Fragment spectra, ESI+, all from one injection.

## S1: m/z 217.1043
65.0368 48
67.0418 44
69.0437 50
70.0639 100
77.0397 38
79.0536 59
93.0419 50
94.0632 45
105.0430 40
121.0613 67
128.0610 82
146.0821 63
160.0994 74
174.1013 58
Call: Fragments with one fitting formula: 79.0536 C6H7+. No confident formula. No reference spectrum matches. It comes off at 14.4 min.

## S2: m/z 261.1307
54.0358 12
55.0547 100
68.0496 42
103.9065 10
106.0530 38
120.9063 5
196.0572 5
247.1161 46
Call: Fragments with one fitting formula: 68.0496 C4H6N+, 55.0547 C4H7+. No confident formula. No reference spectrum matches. It comes off at 14.4 min.

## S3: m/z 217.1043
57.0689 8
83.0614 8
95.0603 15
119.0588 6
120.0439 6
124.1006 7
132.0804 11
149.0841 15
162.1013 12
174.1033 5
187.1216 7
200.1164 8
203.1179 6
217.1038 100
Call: Fragments with one fitting formula: 95.0603 C5H7N2+, 57.0689 C4H9+. No confident formula. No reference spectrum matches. It comes off at 14.4 min.

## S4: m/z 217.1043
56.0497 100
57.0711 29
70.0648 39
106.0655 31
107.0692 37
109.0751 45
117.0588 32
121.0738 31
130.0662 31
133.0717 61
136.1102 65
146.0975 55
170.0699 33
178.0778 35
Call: Fragments with one fitting formula: 109.0751 C6H9N2+, 70.0648 C4H8N+, 56.0497 C3H6N+. Often a marker: 70.0648 (proline immonium); isomers are possible. No confident formula. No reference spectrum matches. It comes off at 14.5 min.

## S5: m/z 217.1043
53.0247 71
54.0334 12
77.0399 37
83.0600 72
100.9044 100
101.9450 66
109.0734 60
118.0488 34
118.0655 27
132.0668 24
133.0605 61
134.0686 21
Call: Fragments with one fitting formula: 83.0600 C4H7N2+, 54.0334 C3H4N+. No confident formula. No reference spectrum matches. It comes off at 14.5 min.

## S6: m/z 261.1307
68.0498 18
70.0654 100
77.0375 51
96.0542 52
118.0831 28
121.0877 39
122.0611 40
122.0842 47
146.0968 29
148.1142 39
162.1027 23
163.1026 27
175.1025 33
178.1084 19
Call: Fragments with one fitting formula: 70.0654 C4H8N+, 68.0498 C4H6N+. Often a marker: 70.0654 (proline immonium); isomers are possible. No confident formula. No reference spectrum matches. It comes off at 14.5 min.

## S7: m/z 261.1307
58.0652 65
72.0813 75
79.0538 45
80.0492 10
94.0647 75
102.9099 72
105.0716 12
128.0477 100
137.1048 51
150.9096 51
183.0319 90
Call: Fragments with one fitting formula: 94.0647 C6H8N+, 80.0492 C5H6N+, 79.0538 C6H7+, 58.0652 C3H8N+. No confident formula. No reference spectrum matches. It comes off at 14.5 min.

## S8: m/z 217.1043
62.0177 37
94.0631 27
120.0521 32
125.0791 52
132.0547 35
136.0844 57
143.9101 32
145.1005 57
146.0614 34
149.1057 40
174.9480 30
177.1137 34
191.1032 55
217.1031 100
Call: Fragments with one fitting formula: 145.1005 C11H13+. No confident formula. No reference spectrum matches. It comes off at 14.5 min.

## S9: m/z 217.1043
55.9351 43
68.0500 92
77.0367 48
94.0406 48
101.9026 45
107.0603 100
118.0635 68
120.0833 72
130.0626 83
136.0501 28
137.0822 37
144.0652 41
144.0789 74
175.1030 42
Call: Fragments with one fitting formula: 144.0652 C6H10NO3+, 107.0603 C6H7N2+. No confident formula. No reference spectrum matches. It comes off at 14.5 min.

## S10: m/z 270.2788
57.0700 13 C4H9+
58.0656 19 C3H8N+
59.0685 3
70.0659 2 C4H8N+
71.0848 4 C5H11+
72.0814 3 C4H10N+
84.0800 6 C5H10N+
102.0907 13 C5H12NO+
202.1593 2
212.2376 6 C14H30N+ loss of C3H6O
213.2411 2
229.1411 2
232.1328 2
270.2787 100 C17H36NO+ (precursor)
Call: Likely formula C17H36NO ([M]+, ion C17H36NO+). It comes off at 14.5 min.
Possible structures for C17H36NO [M]+ (probability): dodecyl-[(E)-3-hydroxyprop-1-enyl]-dimethylazanium, CCCCCCCCCCCC[N+](C)(C)C=CCO 0.27 | dodecyl-dimethyl-(oxiran-2-ylmethyl)azanium, CCCCCCCCCCCC[N+](C)(C)CC1CO1 0.10 | dodecyl-dimethyl-(2-oxopropyl)azanium, CCCCCCCCCCCC[N+](C)(C)CC(C)=O 0.04 | other 0.59

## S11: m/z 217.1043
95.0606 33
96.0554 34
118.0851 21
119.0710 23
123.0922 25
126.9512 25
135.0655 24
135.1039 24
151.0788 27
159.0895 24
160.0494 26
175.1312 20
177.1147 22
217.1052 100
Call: Fragments with one fitting formula: 119.0710 C5H11O3+, 96.0554 C4H6N3+, 95.0606 C5H7N2+. No confident formula. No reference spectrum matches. It comes off at 14.5 min.

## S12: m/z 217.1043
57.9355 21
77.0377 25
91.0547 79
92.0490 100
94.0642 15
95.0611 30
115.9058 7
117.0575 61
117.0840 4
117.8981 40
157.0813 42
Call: Fragments with one fitting formula: 94.0642 C6H8N+, 92.0490 C6H6N+, 91.0547 C7H7+, 77.0377 C6H5+. Often a marker: 91.0547 (benzyl or tropylium); isomers are possible. No confident formula. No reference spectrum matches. It comes off at 14.5 min.

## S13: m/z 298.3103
55.0547 3 C4H7+
57.0714 6
58.0655 20 C3H8N+
71.0856 2 C5H11+
72.0801 4 C4H10N+
84.0807 10 C5H10N+
85.0839 2
89.0595 3
102.0904 4 C5H12NO+
208.9885 2
240.2671 8 C16H34N+ loss of C3H6O
251.1154 2
255.1712 3
298.3098 100 C19H40NO+ (precursor)
Call: Ion formula C19H40NO+; adduct and structure open. A better scan would help confirm this. It comes off at 14.5 min.
Possible structures for C19H40NO [M]+ (probability): dimethyl-(oxiran-2-ylmethyl)-tetradecylazanium, CCCCCCCCCCCCCC[N+](C)(C)CC1CO1 0.12 | other 0.88

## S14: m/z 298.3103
55.0547 41 C4H7+
56.9404 16
57.0696 45 C4H9+
58.0653 100 C3H8N+
79.0541 17 C6H7+
84.0809 56 C5H10N+
88.0743 13
96.9384 24
107.0696 17
108.0682 23
120.0552 21
120.0668 22
159.0672 13
202.9534 12
Call: Likely formula C19H39NO ([M+H]+, ion C19H40NO+). It comes off at 14.5 min.

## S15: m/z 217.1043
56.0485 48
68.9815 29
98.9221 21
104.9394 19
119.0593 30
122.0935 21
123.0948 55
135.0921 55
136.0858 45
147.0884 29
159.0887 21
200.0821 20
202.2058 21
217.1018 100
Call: No confident formula. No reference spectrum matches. It comes off at 14.5 min.

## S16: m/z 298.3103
57.0696 22 C4H9+
58.0654 14 C3H8N+
84.0800 7 C5H10N+
88.0753 5 C4H10NO+
102.0527 3
102.0907 9 C5H12NO+
161.1069 2
189.1382 2
197.1539 3
202.1242 3
240.2666 5
258.1452 2
281.2120 2
298.3094 100 C19H40NO+ (precursor)
Call: Ion formula C19H40NO+; adduct and structure open. A better scan would help confirm this. It comes off at 14.6 min.
Possible structures for C19H40NO [M]+ (probability): dimethyl-(oxiran-2-ylmethyl)-tetradecylazanium, CCCCCCCCCCCCCC[N+](C)(C)CC1CO1 0.12 | other 0.88

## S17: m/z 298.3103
51.9390 7
57.0689 13 C4H9+
58.0650 100 C3H8N+
59.0707 10
67.0275 10
67.0555 7
71.0725 11
79.0542 6 C6H7+
80.0485 6
84.0808 33 C5H10N+
93.0422 10
95.0238 6
97.0765 10
108.0442 6
Call: Likely formula C19H39NO ([M+H]+, ion C19H40NO+). It comes off at 14.6 min.
Possible structures for C19H39NO [M+H]+ (probability): Tridemorph, CCCCCCCCCCCCCN1CC(C)OC(C)C1 0.11 | other 0.89

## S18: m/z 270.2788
57.0705 5 C4H9+
58.0654 31 C3H8N+
71.0847 5 C5H11+
72.0811 3 C4H10N+
84.0811 11 C5H10N+
85.0834 1
102.0908 8 C5H12NO+
103.0946 3
212.2370 19 C14H30N+ loss of C3H6O
213.2396 6
229.1183 1
270.2792 100 C17H36NO+ (precursor)
Call: Likely formula C17H36NO ([M]+, ion C17H36NO+). It comes off at 14.6 min.
Possible structures for C17H36NO [M]+ (probability): dodecyl-[(E)-3-hydroxyprop-1-enyl]-dimethylazanium, CCCCCCCCCCCC[N+](C)(C)C=CCO 0.27 | dodecyl-dimethyl-(oxiran-2-ylmethyl)azanium, CCCCCCCCCCCC[N+](C)(C)CC1CO1 0.10 | dodecyl-dimethyl-(2-oxopropyl)azanium, CCCCCCCCCCCC[N+](C)(C)CC(C)=O 0.04 | other 0.59

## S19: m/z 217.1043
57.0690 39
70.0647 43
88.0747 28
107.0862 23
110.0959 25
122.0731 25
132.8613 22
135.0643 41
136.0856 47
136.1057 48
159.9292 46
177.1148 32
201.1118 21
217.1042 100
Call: Fragments with one fitting formula: 110.0959 C7H12N+, 107.0862 C8H11+, 88.0747 C4H10NO+, 70.0647 C4H8N+, 57.0690 C4H9+. Often a marker: 70.0647 (proline immonium); isomers are possible. No confident formula. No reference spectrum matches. It comes off at 14.6 min.

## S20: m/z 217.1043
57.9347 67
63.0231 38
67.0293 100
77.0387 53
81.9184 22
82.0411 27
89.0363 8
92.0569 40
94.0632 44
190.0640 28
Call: Fragments with one fitting formula: 77.0387 C6H5+, 67.0293 C3H3N2+, 63.0231 C5H3+. No confident formula. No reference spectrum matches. It comes off at 14.6 min.

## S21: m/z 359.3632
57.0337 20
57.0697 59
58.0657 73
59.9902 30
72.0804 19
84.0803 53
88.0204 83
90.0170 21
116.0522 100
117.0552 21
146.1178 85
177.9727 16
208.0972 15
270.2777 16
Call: Fragments with one fitting formula: 146.1178 C7H16NO2+, 84.0803 C5H10N+, 72.0804 C4H10N+, 58.0657 C3H8N+, 57.0697 C4H9+, 57.0337 C3H5O+. Often a marker: 84.0803 (lysine or pipecolate immonium); isomers are possible. No confident formula. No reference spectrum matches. It comes off at 14.6 min.

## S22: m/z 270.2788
57.0697 38 C4H9+
58.0655 100 C3H8N+
67.0390 7
70.0658 8 C4H8N+
72.0809 26 C4H10N+
84.0807 47 C5H10N+
84.9563 4
85.0752 7
85.1027 7
98.9098 6
117.0689 4
136.8788 4
147.0768 5
197.0891 6
Call: Ion formula C17H36NO+; adduct and structure open. A better scan would help confirm this. It comes off at 14.6 min.

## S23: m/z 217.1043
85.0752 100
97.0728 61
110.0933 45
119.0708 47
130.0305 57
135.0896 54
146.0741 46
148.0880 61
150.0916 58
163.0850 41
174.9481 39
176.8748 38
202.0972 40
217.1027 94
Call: Fragments with one fitting formula: 150.0916 C9H12NO+, 119.0708 C5H11O3+, 85.0752 C4H9N2+. No confident formula. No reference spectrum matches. It comes off at 14.6 min.

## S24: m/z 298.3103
55.9329 7
56.0496 8 C3H6N+
57.0705 27 C4H9+
58.0650 100 C3H8N+
59.0680 37
61.9865 20
84.0812 12 C5H10N+
93.0420 8
98.0706 8
129.0689 15
141.8666 8
257.0794 6
281.0901 7
Call: Ion formula C19H40NO+; adduct and structure open. A better scan would help confirm this. It comes off at 14.6 min.
Possible structures for C19H39NO [M+H]+ (probability): Tridemorph, CCCCCCCCCCCCCN1CC(C)OC(C)C1 0.21 | other 0.79

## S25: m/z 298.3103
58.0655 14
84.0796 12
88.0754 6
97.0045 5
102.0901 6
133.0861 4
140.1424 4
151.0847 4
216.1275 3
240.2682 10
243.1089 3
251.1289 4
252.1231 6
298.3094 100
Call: Ion formula C19H40NO+; adduct and structure open. It comes off at 14.6 min.

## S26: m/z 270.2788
57.0692 7 C4H9+
58.0658 50 C3H8N+
71.0846 8 C5H11+
72.0797 5
84.0811 24 C5H10N+
102.0918 23 C5H12NO+
165.8719 6
200.1426 5
212.2360 9 C14H30N+ loss of C3H6O
213.2431 8
214.0764 6
232.1275 7
256.2643 7 C16H34NO+ loss of CH2
270.2791 100 C17H36NO+ (precursor)
Call: Likely formula C17H36NO ([M]+, ion C17H36NO+). It comes off at 14.6 min.
Possible structures for C17H36NO [M]+ (probability): dodecyl-[(E)-3-hydroxyprop-1-enyl]-dimethylazanium, CCCCCCCCCCCC[N+](C)(C)C=CCO 0.27 | dodecyl-dimethyl-(oxiran-2-ylmethyl)azanium, CCCCCCCCCCCC[N+](C)(C)CC1CO1 0.10 | dodecyl-dimethyl-(2-oxopropyl)azanium, CCCCCCCCCCCC[N+](C)(C)CC(C)=O 0.04 | other 0.59

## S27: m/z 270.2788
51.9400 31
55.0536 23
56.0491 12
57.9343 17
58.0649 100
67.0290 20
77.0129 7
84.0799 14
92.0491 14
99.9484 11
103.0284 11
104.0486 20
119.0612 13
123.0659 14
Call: Tentative composition C17H36NO+. It comes off at 14.6 min.

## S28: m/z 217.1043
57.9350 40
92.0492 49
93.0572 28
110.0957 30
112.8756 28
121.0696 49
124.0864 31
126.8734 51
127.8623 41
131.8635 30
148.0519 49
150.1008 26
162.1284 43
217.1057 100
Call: Fragments with one fitting formula: 124.0864 C6H10N3+, 110.0957 C7H12N+, 92.0492 C6H6N+. No confident formula. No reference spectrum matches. It comes off at 14.7 min.

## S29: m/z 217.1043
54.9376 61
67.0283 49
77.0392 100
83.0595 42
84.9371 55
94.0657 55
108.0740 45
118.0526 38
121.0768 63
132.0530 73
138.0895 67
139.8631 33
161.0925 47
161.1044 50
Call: Fragments with one fitting formula: 83.0595 C4H7N2+, 77.0392 C6H5+, 67.0283 C3H3N2+. No confident formula. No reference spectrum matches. It comes off at 14.7 min.

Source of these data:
Acquired on: 6545 Q-TOF LC/MS
Run type: blank
Method: Agilent 6545 Q-TOF LC/MS
Dataset: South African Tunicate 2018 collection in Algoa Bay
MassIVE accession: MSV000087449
